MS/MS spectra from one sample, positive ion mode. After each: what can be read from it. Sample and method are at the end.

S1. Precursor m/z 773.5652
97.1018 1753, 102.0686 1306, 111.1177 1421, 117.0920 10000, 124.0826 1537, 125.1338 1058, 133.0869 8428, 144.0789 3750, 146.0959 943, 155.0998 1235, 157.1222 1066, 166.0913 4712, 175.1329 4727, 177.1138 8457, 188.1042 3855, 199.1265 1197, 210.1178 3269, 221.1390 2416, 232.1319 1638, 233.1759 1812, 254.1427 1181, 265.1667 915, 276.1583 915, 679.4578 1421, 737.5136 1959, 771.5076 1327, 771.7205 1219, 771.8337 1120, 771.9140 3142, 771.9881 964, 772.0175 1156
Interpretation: Likely formula C39H80O14 ([M+H]+, ion C39H81O14+). Likely class: Organooxygen compounds. Confidence 0.78. RT = 29.5 min.
Fragment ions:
- 265.1667 C12H25O6+
- 157.1222 C9H17O2+
- 125.1338 C9H17+
- 117.0920 C6H13O2+
- 111.1177 C8H15+
- 97.1018 C7H13+

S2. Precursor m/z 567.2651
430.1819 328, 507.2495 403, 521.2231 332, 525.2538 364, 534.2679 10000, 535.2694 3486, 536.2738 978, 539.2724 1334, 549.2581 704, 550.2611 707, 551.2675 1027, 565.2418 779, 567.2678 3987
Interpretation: Losses from the precursor: CO to 539.2724. Ranked ion formulas (unconfirmed): C32H39O9+ (81% of fragment height). If right, neutral C32H38O9, [M+H]+. Assuming C32H39O9+: main product ions: 549.2581 C32H37O8+, 539.2724 C31H39O8+. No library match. RT = 26.0 min

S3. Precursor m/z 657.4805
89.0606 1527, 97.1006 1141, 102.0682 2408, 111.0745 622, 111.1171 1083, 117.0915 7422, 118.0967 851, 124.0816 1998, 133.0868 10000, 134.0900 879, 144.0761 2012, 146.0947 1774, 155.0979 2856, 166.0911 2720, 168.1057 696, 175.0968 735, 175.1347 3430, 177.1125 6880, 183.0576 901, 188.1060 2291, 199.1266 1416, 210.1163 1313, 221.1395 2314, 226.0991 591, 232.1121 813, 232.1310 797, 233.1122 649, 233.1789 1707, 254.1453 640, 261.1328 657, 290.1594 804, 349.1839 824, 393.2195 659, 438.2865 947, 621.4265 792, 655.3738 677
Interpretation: Tentative composition C33H69O12+. This spectrum alone may not be enough to confirm it. Confidence 0.55. RT = 29.9 min.
Structure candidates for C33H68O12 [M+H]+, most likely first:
- 0.37 PPG (11), CC(O)COC(C)COC(C)COC(C)COC(C)COC(C)COC(C)COC(C)COC(C)COC(C)COC(C)CO
- 0.63 not listed
Fragment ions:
- 261.1328 C12H21O6+
- 175.0968 C8H15O4+
- 117.0915 C6H13O2+
- 111.1171 C8H15+
- 97.1006 C7H13+
- 89.0606 C4H9O2+

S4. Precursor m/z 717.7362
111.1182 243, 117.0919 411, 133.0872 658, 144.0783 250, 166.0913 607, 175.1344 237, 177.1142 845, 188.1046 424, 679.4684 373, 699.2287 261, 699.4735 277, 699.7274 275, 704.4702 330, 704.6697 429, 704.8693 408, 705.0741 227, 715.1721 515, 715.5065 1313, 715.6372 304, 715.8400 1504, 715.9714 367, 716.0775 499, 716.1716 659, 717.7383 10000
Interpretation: Losses from the precursor: H2O to 699.7274. Fragments with one fitting formula: 111.1182 C8H15+. No formula scored well. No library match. RT = 29.2 min

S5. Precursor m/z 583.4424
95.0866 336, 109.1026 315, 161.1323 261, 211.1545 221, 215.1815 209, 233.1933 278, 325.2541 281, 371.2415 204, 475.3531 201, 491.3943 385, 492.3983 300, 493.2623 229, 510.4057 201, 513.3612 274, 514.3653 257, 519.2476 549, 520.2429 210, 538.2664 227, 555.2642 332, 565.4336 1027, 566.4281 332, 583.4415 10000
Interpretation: Losses from the precursor: H2O to 565.4336. Fragments with one fitting formula: 109.1026 C8H13+, 95.0866 C7H11+. No formula scored well. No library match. RT = 23.4 min

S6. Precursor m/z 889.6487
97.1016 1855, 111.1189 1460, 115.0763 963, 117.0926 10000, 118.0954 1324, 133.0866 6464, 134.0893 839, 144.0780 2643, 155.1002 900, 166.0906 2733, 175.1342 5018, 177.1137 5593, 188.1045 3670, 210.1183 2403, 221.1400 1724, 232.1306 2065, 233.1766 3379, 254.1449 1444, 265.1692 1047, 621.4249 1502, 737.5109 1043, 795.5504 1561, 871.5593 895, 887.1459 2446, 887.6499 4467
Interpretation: Likely formula C45H92O16 ([M+H]+, ion C45H93O16+). This scan alone may not settle the call. Confidence 0.81. RT = 29.6 min.
Structure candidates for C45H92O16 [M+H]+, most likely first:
- 0.33 CC(O)COC(C)COC(C)COC(C)COC(C)COC(C)COC(C)COC(C)COC(C)COC(C)COC(C)COC(C)COC(C)COC(C)COC(C)CO
- 0.67 not listed
Fragment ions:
- 265.1692 C12H25O6+
- 117.0926 C6H13O2+
- 115.0763 C6H11O2+
- 111.1189 C8H15+
- 97.1016 C7H13+

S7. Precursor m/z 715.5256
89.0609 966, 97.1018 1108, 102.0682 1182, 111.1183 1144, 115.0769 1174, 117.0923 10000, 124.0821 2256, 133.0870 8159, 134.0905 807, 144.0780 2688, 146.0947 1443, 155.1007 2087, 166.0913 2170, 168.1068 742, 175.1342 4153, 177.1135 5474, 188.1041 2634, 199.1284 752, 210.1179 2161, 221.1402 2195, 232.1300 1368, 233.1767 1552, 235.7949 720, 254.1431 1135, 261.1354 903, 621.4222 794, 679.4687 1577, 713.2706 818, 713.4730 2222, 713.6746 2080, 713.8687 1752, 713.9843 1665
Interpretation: Tentative composition C36H75O13+. Confidence 0.58. RT = 29.6 min.
Fragment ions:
- 261.1354 C12H21O6+
- 117.0923 C6H13O2+
- 115.0769 C6H11O2+
- 111.1183 C8H15+
- 97.1018 C7H13+
- 89.0609 C4H9O2+

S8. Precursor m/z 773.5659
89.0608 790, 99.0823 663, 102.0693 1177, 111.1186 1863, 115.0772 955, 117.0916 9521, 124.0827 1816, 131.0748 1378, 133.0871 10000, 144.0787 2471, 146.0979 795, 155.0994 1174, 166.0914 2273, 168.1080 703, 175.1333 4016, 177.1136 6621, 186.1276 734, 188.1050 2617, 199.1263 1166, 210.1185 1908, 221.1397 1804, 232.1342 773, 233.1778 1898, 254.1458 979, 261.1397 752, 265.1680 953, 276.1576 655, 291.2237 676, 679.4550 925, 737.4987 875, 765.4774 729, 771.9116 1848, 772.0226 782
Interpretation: Likely formula C39H80O14 ([M+H]+, ion C39H81O14+). Likely class: Organooxygen compounds. Confidence 0.79. RT = 29.9 min.
Fragment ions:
- 265.1680 C12H25O6+
- 117.0916 C6H13O2+
- 115.0772 C6H11O2+
- 111.1186 C8H15+
- 99.0823 C6H11O+
- 89.0608 C4H9O2+

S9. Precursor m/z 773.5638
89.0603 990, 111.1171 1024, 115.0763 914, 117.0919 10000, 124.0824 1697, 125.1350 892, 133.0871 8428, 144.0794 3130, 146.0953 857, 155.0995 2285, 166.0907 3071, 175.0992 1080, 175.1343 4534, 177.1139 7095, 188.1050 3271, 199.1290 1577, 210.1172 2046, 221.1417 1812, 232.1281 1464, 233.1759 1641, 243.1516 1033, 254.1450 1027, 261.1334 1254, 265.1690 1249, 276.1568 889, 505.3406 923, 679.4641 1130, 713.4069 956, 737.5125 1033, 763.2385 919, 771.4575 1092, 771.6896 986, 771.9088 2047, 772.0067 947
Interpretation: Likely formula C39H80O14 ([M+H]+, ion C39H81O14+). Likely class: Organooxygen compounds. Confidence 0.78. RT = 29.8 min.
Fragment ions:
- 265.1690 C12H25O6+
- 261.1334 C12H21O6+
- 175.0992 C8H15O4+
- 125.1350 C9H17+
- 117.0919 C6H13O2+
- 115.0763 C6H11O2+
- 111.1171 C8H15+
- 89.0603 C4H9O2+

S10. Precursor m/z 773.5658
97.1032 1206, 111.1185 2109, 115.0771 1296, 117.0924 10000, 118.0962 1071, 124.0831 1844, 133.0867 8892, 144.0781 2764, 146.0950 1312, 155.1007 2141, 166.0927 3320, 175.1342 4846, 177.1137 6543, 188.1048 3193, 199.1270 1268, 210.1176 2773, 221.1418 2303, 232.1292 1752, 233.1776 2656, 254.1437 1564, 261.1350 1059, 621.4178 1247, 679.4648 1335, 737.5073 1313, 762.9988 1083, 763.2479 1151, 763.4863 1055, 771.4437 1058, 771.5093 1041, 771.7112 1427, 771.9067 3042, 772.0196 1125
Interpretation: Likely formula C39H80O14 ([M+H]+, ion C39H81O14+). Likely class: Organooxygen compounds. Confidence 0.78. RT = 29.6 min.
Fragment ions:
- 261.1350 C12H21O6+
- 117.0924 C6H13O2+
- 115.0771 C6H11O2+
- 111.1185 C8H15+
- 97.1032 C7H13+

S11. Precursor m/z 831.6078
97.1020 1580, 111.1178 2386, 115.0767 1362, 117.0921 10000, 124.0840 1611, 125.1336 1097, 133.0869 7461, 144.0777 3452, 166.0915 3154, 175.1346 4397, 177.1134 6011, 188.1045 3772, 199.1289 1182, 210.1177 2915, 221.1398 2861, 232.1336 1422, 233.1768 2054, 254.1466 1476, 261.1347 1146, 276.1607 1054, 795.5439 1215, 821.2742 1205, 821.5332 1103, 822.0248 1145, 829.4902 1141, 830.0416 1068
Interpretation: Likely formula C42H86O15 ([M+H]+, ion C42H87O15+). Confidence 0.77. RT = 29.7 min.
Fragment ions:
- 261.1347 C12H21O6+
- 125.1336 C9H17+
- 117.0921 C6H13O2+
- 115.0767 C6H11O2+
- 111.1178 C8H15+
- 97.1020 C7H13+

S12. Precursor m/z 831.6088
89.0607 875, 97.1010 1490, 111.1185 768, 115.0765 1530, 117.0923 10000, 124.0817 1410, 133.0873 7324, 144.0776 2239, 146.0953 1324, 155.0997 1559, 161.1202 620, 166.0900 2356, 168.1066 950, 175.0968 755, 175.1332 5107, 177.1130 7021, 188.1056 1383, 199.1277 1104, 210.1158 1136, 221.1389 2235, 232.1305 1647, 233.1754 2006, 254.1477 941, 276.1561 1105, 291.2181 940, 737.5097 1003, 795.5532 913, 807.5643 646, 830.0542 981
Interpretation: Likely formula C42H86O15 ([M+H]+, ion C42H87O15+). This scan alone may not settle the call. Confidence 0.72. RT = 29.9 min.
Structure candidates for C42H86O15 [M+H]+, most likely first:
- 0.13 CC(O)COC(C)COC(C)COC(C)COC(C)COC(C)COC(C)COC(C)COC(C)COC(C)COC(C)COC(C)COC(C)COC(C)CO
- 0.87 not listed
Fragment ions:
- 291.2181 C15H31O5+
- 175.0968 C8H15O4+
- 161.1202 C8H17O3+
- 117.0923 C6H13O2+
- 115.0765 C6H11O2+
- 111.1185 C8H15+
- 97.1010 C7H13+
- 89.0607 C4H9O2+

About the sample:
Organism or sample type: Nostoc calcicola
MS platform: impact
Fraction: BB6
Dataset: Fractionation of strain 142 and 5
